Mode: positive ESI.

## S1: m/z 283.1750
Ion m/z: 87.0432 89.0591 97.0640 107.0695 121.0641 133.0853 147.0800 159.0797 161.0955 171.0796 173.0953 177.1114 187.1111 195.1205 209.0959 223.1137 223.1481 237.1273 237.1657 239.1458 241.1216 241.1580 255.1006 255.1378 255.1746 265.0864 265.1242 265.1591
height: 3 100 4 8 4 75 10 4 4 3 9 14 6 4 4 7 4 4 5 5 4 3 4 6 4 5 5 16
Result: Formula candidates: C12H27O7+ 0.85. The first would be C12H26O7 as [M+H]+. If C12H27O7+: assigned ions: 177.1114 C8H17O4+, 147.0800 C10H11O+, 133.0853 C6H13O3+, 107.0695 C4H11O3+, 89.0591 C4H9O2+. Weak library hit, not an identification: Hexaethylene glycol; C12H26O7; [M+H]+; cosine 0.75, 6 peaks. Eluted at 0.3 min.

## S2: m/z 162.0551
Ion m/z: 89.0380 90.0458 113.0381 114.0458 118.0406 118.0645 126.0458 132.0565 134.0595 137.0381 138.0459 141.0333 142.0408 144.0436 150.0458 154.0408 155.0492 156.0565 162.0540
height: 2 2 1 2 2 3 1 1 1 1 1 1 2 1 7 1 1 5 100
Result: Composition C9H8NO2+; not identified further. Eluted at 0.3 min.

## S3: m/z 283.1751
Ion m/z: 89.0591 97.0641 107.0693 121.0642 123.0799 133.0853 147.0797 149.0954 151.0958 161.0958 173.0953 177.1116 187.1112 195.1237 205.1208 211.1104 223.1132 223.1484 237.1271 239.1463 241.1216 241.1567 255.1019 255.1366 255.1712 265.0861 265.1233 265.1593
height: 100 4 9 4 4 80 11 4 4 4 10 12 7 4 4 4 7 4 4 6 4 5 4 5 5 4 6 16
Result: Formula candidates: C12H27O7+ 0.66. The first would be C12H26O7 as [M+H]+. If C12H27O7+: peaks explained: 177.1116 C8H17O4+, 149.0954 C10H13O+, 147.0797 C10H11O+, 133.0853 C6H13O3+, 121.0642 C8H9O+, 107.0693 C4H11O3+, 97.0641 C6H9O+, 89.0591 C4H9O2+. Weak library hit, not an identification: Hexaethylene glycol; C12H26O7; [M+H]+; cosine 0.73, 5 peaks. Eluted at 0.3 min.

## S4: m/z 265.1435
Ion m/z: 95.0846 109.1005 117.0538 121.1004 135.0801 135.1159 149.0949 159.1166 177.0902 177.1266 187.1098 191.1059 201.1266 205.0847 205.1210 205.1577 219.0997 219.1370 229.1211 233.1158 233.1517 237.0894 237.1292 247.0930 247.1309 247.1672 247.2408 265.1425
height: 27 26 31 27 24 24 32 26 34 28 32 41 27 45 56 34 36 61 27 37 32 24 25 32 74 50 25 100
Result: Likely formula C15H20O4 ([M+H]+, ion C15H21O4+). Eluted at 0.4 min.
Assigned peaks: m/z 95.0846 C7H11+ loss of C8H10O4 | m/z 109.1005 C8H13+ loss of C7H8O4 | m/z 117.0538 C5H9O3+ loss of C10H12O | m/z 121.1004 C9H13+ loss of C6H8O4 | m/z 135.0801 C9H11O+ loss of C6H10O3 | m/z 135.1159 C10H15+ loss of C5H6O4 | m/z 149.0949 C10H13O+ loss of C5H8O3 | m/z 159.1166 C12H15+ loss of C3H6O4 | m/z 177.0902 C11H13O2+ loss of C4H8O2 | m/z 177.1266 C12H17O+ loss of C3H4O3 | m/z 191.1059 C12H15O2+ loss of C3H6O2 | m/z 201.1266 C14H17O+ loss of CH2O2 + H2O | m/z 205.0847 C12H13O3+ loss of C3H8O | m/z 205.1210 C13H17O2+ loss of C2H4O2 | m/z 219.0997 C13H15O3+ loss of C2H6O | m/z 219.1370 C14H19O2+ loss of CH2O2 | m/z 229.1211 C15H17O2+ loss of 2 H2O | m/z 233.1158 C14H17O3+ loss of CH4O | m/z 247.1309 C15H19O3+ loss of H2O | m/z 265.1425 C15H21O4+ (precursor)

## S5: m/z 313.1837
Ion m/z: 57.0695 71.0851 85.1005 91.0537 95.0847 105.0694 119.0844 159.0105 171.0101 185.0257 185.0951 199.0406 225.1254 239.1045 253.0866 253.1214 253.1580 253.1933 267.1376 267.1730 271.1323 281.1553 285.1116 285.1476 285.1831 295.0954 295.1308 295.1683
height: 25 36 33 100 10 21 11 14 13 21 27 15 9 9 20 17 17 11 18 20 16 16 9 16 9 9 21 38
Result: Precursor loses CH4O to 281.1553. Small ions: 105.0694 C8H9+, 95.0847 C7H11+, 91.0537 C7H7+, 85.1005 C6H13+, 71.0851 C5H11+, 57.0695 C4H9+. Often a marker: 91.0537 (benzyl or tropylium); isomers are possible. Eluted at 0.4 min.

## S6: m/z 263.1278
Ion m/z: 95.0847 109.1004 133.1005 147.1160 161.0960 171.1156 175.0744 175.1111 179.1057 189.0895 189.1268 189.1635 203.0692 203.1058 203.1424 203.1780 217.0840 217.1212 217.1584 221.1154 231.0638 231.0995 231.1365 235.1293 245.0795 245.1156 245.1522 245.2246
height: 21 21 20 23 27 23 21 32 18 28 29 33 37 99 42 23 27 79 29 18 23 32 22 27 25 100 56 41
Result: Precursor loses H2O to 245.1156, CH4O to 231.0995, CH2O2 to 217.1212, C2H4O2 to 203.1058. Formula candidates: C15H19O4+ 0.91. If C15H19O4+: fragments: 245.1156 C15H17O3+, 221.1154 C13H17O3+, 217.1212 C14H17O2+, 217.0840 C13H13O3+, 203.1058 C13H15O2+, 203.0692 C12H11O3+, 189.1268 C13H17O+, 189.0895 C12H13O2+, 179.1057 C11H15O2+, 175.1111 C12H15O+, 175.0744 C11H11O2+, 171.1156 C13H15+, 161.0960 C11H13O+, 147.1160 C11H15+, 133.1005 C10H13+, 109.1004 C8H13+, 95.0847 C7H11+. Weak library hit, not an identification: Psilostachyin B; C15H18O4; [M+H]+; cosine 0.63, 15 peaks. Eluted at 0.4 min.

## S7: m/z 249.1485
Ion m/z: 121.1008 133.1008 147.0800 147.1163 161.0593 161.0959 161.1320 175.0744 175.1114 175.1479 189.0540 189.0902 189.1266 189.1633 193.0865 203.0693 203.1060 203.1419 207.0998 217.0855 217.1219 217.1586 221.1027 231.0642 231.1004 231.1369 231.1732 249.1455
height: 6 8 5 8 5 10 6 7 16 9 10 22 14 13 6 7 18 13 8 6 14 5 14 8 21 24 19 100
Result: Precursor loses H2O to 231.1369, CH4O to 217.1219, C2H6O to 203.1060, C2H4O2 to 189.1266. Small ions: 161.1320 C12H17+, 147.1163 C11H15+, 133.1008 C10H13+, 121.1008 C9H13+. Eluted at 0.4 min.

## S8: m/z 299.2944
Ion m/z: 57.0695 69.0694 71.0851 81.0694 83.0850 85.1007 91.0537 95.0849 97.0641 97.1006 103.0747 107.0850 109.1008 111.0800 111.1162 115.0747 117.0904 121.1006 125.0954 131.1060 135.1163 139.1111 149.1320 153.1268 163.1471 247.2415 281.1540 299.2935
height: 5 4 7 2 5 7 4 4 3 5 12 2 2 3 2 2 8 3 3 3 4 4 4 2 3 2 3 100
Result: Tentatively Methyl stearate, CCCCCCCCCCCCCCCCCC(=O)OC or a related isomer (C19H38O2, [M+H]+). Class: Fatty Acyls. Eluted at 0.4 min.
Assigned peaks: m/z 57.0695 C4H9+ | m/z 69.0694 C5H9+ | m/z 71.0851 C5H11+ | m/z 81.0694 C6H9+ | m/z 83.0850 C6H11+ | m/z 85.1007 C6H13+ | m/z 95.0849 C7H11+ | m/z 97.0641 C6H9O+ | m/z 97.1006 C7H13+ | m/z 103.0747 C5H11O2+ loss of C14H28 | m/z 107.0850 C8H11+ loss of C11H28O2 | m/z 109.1008 C8H13+ loss of C11H26O2 | m/z 111.0800 C7H11O+ loss of C12H28O | m/z 111.1162 C8H15+ loss of C11H24O2 | m/z 115.0747 C6H11O2+ loss of C13H28 | m/z 117.0904 C6H13O2+ loss of C13H26 | m/z 121.1006 C9H13+ loss of C10H26O2 | m/z 125.0954 C8H13O+ loss of C11H26O | m/z 131.1060 C7H15O2+ loss of C12H24 | m/z 135.1163 C10H15+ loss of C9H24O2 | m/z 139.1111 C9H15O+ loss of C10H24O | m/z 149.1320 C11H17+ loss of C8H22O2 | m/z 153.1268 C10H17O+ loss of C9H22O | m/z 163.1471 C12H19+ loss of C7H20O2 | m/z 247.2415 C18H31+ loss of CH8O2 | m/z 299.2935 C19H39O2+ (precursor)
Structure candidates for C19H38O2 [M+H]+, most likely first: Methyl stearate, CCCCCCCCCCCCCCCCCC(=O)OC, p=0.27 | not listed, p=0.73

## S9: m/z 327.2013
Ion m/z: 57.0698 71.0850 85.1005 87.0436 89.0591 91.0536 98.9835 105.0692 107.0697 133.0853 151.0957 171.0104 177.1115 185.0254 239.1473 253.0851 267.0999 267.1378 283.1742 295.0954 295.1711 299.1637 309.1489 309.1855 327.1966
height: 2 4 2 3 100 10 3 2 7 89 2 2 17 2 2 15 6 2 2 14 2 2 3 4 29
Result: [M+H]+ of C14H30O8; probably heptaethylene glycol, OCCOCCOCCOCCOCCOCCOCCO or a near isomer. Eluted at 0.4 min.
Assigned peaks: m/z 89.0591 C4H9O2+ | m/z 91.0536 C7H7+ | m/z 107.0697 C4H11O3+ | m/z 133.0853 C6H13O3+ loss of C8H18O5 | m/z 177.1115 C8H17O4+ loss of C6H14O4 | m/z 327.1966 C14H31O8+ (precursor)
Structure candidates for C14H30O8 [M+H]+, most likely first: heptaethylene glycol, OCCOCCOCCOCCOCCOCCOCCO, p=0.44 | not listed, p=0.56

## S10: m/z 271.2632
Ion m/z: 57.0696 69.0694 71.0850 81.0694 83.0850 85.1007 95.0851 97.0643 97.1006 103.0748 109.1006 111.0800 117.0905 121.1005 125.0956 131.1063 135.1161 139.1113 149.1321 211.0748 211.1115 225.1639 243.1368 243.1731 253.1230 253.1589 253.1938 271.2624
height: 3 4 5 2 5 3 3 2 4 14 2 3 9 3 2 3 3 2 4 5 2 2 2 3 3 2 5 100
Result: Likely formula C17H34O2 ([M+H]+, ion C17H35O2+). Class: Fatty Acyls. Eluted at 0.4 min.
Assigned peaks: m/z 57.0696 C4H9+ | m/z 69.0694 C5H9+ | m/z 71.0850 C5H11+ | m/z 81.0694 C6H9+ loss of C11H26O2 | m/z 83.0850 C6H11+ loss of C11H24O2 | m/z 85.1007 C6H13+ loss of C11H22O2 | m/z 95.0851 C7H11+ loss of C10H24O2 | m/z 97.0643 C6H9O+ loss of C11H26O | m/z 97.1006 C7H13+ loss of C10H22O2 | m/z 103.0748 C5H11O2+ loss of C12H24 | m/z 109.1006 C8H13+ loss of C9H22O2 | m/z 111.0800 C7H11O+ loss of C10H24O | m/z 117.0905 C6H13O2+ loss of C11H22 | m/z 121.1005 C9H13+ loss of C8H22O2 | m/z 125.0956 C8H13O+ loss of C9H22O | m/z 131.1063 C7H15O2+ loss of C10H20 | m/z 135.1161 C10H15+ loss of C7H20O2 | m/z 139.1113 C9H15O+ loss of C8H20O | m/z 149.1321 C11H17+ loss of C6H18O2 | m/z 271.2624 C17H35O2+ (precursor)
Structure candidates for C17H34O2 [M+H]+, most likely first: Methyl hexadecanoate, CCCCCCCCCCCCCCCC(=O)OC, p=0.13 | not listed, p=0.87

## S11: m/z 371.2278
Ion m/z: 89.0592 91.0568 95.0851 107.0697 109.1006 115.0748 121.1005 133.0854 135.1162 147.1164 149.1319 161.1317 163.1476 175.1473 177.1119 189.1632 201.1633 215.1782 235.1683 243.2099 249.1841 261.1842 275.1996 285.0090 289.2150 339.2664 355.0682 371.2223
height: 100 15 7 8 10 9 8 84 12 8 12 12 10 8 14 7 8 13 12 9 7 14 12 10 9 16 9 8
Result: Ion formula probably C16H35O9+. A better scan would help confirm this. Eluted at 0.5 min.
Assigned peaks: m/z 89.0592 C4H9O2+ | m/z 95.0851 C7H11+ | m/z 107.0697 C4H11O3+ | m/z 109.1006 C8H13+ | m/z 115.0748 C6H11O2+ | m/z 121.1005 C9H13+ | m/z 133.0854 C6H13O3+ | m/z 135.1162 C10H15+ | m/z 147.1164 C11H15+ | m/z 149.1319 C11H17+ | m/z 161.1317 C12H17+ | m/z 163.1476 C12H19+ | m/z 175.1473 C13H19+ loss of C3H16O9 | m/z 177.1119 C8H17O4+ loss of C8H18O5 | m/z 189.1632 C14H21+ loss of C2H14O9 | m/z 201.1633 C15H21+ loss of CH14O9 | m/z 235.1683 C15H23O2+ loss of CH12O7 | m/z 371.2223 C16H35O9+ (precursor)

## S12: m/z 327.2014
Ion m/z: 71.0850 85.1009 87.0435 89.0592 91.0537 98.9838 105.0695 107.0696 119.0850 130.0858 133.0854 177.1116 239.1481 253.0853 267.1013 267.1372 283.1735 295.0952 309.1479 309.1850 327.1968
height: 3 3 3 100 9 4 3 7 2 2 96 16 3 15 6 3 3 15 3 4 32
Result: [M+H]+ of C14H30O8; probably heptaethylene glycol, OCCOCCOCCOCCOCCOCCOCCO or a near isomer. Eluted at 0.5 min.
Assigned peaks: m/z 89.0592 C4H9O2+ | m/z 91.0537 C7H7+ | m/z 107.0696 C4H11O3+ | m/z 133.0854 C6H13O3+ loss of C8H18O5 | m/z 177.1116 C8H17O4+ loss of C6H14O4 | m/z 327.1968 C14H31O8+ (precursor)
Structure candidates for C14H30O8 [M+H]+, most likely first: heptaethylene glycol, OCCOCCOCCOCCOCCOCCOCCO, p=0.44 | not listed, p=0.56

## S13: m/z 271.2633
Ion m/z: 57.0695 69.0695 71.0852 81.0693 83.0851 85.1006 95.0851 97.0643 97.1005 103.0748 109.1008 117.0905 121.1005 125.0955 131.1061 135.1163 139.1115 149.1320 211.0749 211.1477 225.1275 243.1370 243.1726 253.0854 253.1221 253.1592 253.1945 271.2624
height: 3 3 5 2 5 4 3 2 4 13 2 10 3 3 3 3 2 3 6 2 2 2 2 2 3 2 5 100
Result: Likely formula C17H34O2 ([M+H]+, ion C17H35O2+). Class: Fatty Acyls. Eluted at 0.5 min.
Assigned peaks: m/z 57.0695 C4H9+ | m/z 69.0695 C5H9+ | m/z 71.0852 C5H11+ | m/z 81.0693 C6H9+ loss of C11H26O2 | m/z 83.0851 C6H11+ loss of C11H24O2 | m/z 85.1006 C6H13+ loss of C11H22O2 | m/z 95.0851 C7H11+ loss of C10H24O2 | m/z 97.0643 C6H9O+ loss of C11H26O | m/z 97.1005 C7H13+ loss of C10H22O2 | m/z 103.0748 C5H11O2+ loss of C12H24 | m/z 109.1008 C8H13+ loss of C9H22O2 | m/z 117.0905 C6H13O2+ loss of C11H22 | m/z 121.1005 C9H13+ loss of C8H22O2 | m/z 125.0955 C8H13O+ loss of C9H22O | m/z 131.1061 C7H15O2+ loss of C10H20 | m/z 135.1163 C10H15+ loss of C7H20O2 | m/z 139.1115 C9H15O+ loss of C8H20O | m/z 149.1320 C11H17+ loss of C6H18O2 | m/z 271.2624 C17H35O2+ (precursor)
Structure candidates for C17H34O2 [M+H]+, most likely first: Methyl hexadecanoate, CCCCCCCCCCCCCCCC(=O)OC, p=0.13 | not listed, p=0.87

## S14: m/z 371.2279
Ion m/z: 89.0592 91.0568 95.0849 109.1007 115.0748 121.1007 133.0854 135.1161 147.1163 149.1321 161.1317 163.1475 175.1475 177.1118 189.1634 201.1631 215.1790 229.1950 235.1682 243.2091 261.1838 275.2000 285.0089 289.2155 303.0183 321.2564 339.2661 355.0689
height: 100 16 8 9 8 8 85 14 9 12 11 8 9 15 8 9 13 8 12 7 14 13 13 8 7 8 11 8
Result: Ion formula probably C16H35O9+. A better scan would help confirm this. Eluted at 0.5 min.
Assigned peaks: m/z 89.0592 C4H9O2+ | m/z 95.0849 C7H11+ | m/z 109.1007 C8H13+ | m/z 115.0748 C6H11O2+ | m/z 121.1007 C9H13+ | m/z 133.0854 C6H13O3+ | m/z 135.1161 C10H15+ | m/z 147.1163 C11H15+ | m/z 149.1321 C11H17+ | m/z 161.1317 C12H17+ | m/z 163.1475 C12H19+ | m/z 175.1475 C13H19+ loss of C3H16O9 | m/z 177.1118 C8H17O4+ loss of C8H18O5 | m/z 189.1634 C14H21+ loss of C2H14O9 | m/z 201.1631 C15H21+ loss of CH14O9 | m/z 235.1682 C15H23O2+ loss of CH12O7

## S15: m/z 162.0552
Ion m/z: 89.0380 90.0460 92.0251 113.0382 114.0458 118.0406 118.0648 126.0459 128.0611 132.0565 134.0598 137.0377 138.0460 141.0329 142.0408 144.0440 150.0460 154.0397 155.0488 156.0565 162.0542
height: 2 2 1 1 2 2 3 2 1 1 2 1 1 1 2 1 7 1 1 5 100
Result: Composition C9H8NO2+; not identified further. Eluted at 0.5 min.

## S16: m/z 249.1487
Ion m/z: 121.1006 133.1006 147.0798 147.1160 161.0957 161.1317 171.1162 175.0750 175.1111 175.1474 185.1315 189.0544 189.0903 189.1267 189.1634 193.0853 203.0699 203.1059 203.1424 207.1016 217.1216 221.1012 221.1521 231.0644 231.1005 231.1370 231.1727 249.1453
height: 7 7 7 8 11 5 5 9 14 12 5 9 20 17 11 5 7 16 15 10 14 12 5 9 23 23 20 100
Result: Precursor loses H2O to 231.1370, CH2O2 to 203.1424, C2H6O to 203.1059, C2H4O2 to 189.1267. Small ions: 171.1162 C13H15+, 161.1317 C12H17+, 147.1160 C11H15+, 133.1006 C10H13+, 121.1006 C9H13+. Eluted at 0.5 min.

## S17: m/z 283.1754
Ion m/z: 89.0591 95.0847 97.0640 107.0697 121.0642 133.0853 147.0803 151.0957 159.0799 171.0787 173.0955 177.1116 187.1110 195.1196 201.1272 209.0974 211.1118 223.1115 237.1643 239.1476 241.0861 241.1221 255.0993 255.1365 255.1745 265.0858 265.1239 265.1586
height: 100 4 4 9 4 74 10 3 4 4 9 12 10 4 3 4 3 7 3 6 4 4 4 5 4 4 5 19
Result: Formula candidates: C12H27O7+ 0.73. The first would be C12H26O7 as [M+H]+. If C12H27O7+: fragment formulas: 239.1476 C10H23O6+, 177.1116 C8H17O4+, 147.0803 C10H11O+, 133.0853 C6H13O3+, 107.0697 C4H11O3+, 95.0847 C7H11+, 89.0591 C4H9O2+. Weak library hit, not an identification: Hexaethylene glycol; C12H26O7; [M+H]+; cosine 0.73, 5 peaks. Eluted at 0.5 min.

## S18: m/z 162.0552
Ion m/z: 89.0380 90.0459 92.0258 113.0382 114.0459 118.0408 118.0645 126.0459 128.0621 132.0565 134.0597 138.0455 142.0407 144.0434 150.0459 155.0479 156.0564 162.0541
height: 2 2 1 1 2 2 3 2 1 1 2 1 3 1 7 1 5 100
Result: Composition C9H8NO2+; not identified further. Eluted at 0.5 min.

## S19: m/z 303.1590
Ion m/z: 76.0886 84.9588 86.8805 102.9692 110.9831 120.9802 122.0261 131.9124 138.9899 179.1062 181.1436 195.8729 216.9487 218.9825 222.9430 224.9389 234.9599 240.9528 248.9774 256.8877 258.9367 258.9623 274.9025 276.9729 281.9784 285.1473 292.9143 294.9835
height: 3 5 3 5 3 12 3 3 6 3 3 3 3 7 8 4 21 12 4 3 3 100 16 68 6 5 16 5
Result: Composition C18H23O4+; not identified further. A better scan would help confirm this. Much of the strong signal is not assigned to this ion. Eluted at 0.6 min.

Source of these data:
Source given for the study: environmental samples
Mass spectrometer: LTQ Orbitrap Elite
Material: seawater or river water
Method: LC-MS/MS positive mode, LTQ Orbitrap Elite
Site: Tijuana River
Latitude and longitude as deposited: 32.55 N, 117.08 W
Setting: river water (Tijuana River)
Extract: PPL solid-phase extraction
Dataset: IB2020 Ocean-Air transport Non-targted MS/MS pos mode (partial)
